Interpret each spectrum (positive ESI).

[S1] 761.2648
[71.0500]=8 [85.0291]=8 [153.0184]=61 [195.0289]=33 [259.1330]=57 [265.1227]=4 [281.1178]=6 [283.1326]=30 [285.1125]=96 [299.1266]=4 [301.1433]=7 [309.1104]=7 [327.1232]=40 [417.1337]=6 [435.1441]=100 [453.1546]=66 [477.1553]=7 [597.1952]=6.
Low-mass fragments fit 85.0291 C4H5O2+, 71.0500 C4H7O+. Eluted at 336 s.

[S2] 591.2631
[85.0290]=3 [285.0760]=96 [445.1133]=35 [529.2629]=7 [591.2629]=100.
Ion C25H44NaO14+, likely [M+Na]+ of C25H44O14; structure open. Another ion of the same compound would help confirm this. Confidence 0.80. Eluted at 336 s.
Peaks:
- 591.2629 precursor
- 529.2629 C24H42NaO11+ (loss of CH2O3)
- 285.0760 C16H13O5+

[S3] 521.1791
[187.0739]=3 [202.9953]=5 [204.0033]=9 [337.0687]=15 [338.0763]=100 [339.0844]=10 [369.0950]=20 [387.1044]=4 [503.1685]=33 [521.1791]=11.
Neutral losses: H2O to 503.1685. Formula candidates: C27H30NaO9+ (95% of fragment height). The first would be C27H30O9 as [M+Na]+. If C27H30NaO9+: fragments: 503.1685 C27H28NaO8+, 387.1044 C18H20NaO8+, 369.0950 C18H18NaO7+, 339.0844 C17H16NaO6+, 337.0687 C17H14NaO6+. Eluted at 340 s.

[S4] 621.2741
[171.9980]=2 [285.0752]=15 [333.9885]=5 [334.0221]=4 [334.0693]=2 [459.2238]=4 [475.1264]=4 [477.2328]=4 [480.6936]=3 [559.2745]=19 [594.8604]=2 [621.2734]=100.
Best ion formula, uncertain: C33H39N4O8+. The selected precursor is its M+2 isotope peak. Confidence 0.55. Eluted at 341 s.

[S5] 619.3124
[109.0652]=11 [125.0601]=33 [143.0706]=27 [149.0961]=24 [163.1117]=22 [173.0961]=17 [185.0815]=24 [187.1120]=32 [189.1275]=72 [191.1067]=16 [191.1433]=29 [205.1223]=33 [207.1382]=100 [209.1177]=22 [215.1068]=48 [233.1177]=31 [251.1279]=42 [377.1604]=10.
Formula candidates: C33H47O11+ (100% of fragment height). The first would be C33H46O11 as [M+H]+. If C33H47O11+: assigned ions: 377.1604 C20H25O7+, 251.1279 C14H19O4+, 233.1177 C14H17O3+, 215.1068 C14H15O2+, 209.1177 C12H17O3+, 207.1382 C13H19O2+, 205.1223 C13H17O2+, 191.1433 C13H19O+, 191.1067 C12H15O2+, 189.1275 C13H17O+, 187.1120 C13H15O+, 185.0815 C9H13O4+, 173.0961 C12H13O+, 163.1117 C11H15O+, 149.0961 C10H13O+, 143.0706 C7H11O3+, 125.0601 C7H9O2+, 109.0652 C7H9O+. Eluted at 343 s.

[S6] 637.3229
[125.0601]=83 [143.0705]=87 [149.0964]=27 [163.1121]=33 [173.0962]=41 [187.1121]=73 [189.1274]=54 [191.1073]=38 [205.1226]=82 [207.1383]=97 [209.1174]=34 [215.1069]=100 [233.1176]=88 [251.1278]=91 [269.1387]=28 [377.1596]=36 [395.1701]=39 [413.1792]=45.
Best ion formula, uncertain: C33H49O12+. Another ion of the same compound would help confirm this. Confidence 0.58. Eluted at 343 s.
Peaks:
- 395.1701 C20H27O8+
- 377.1596 C20H25O7+
- 269.1387 C14H21O5+
- 251.1278 C14H19O4+
- 233.1176 C14H17O3+
- 215.1069 C14H15O2+
- 209.1174 C12H17O3+
- 207.1383 C13H19O2+
- 205.1226 C13H17O2+
- 191.1073 C12H15O2+
- 189.1274 C13H17O+
- 187.1121 C13H15O+
- 173.0962 C12H13O+
- 163.1121 C11H15O+
- 149.0964 C10H13O+
- 143.0705 C7H11O3+
- 125.0601 C7H9O2+

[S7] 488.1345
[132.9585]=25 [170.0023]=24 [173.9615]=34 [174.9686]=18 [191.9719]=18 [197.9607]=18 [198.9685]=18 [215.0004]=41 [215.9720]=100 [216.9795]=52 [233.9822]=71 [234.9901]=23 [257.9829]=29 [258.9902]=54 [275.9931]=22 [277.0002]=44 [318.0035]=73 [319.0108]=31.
No annotation. Eluted at 348 s.

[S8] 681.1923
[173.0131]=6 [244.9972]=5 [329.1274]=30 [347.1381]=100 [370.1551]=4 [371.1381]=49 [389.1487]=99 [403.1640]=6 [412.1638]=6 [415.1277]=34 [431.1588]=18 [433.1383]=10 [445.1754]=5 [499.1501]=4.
Formula candidates: C33H33N2O14+ (94% of fragment height). Eluted at 350 s.

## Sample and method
Sample origin: Mentha x piperita
MS platform: Orbitrap Fusion
Setting: botanical garden, adult live plants
Material: flower
Study: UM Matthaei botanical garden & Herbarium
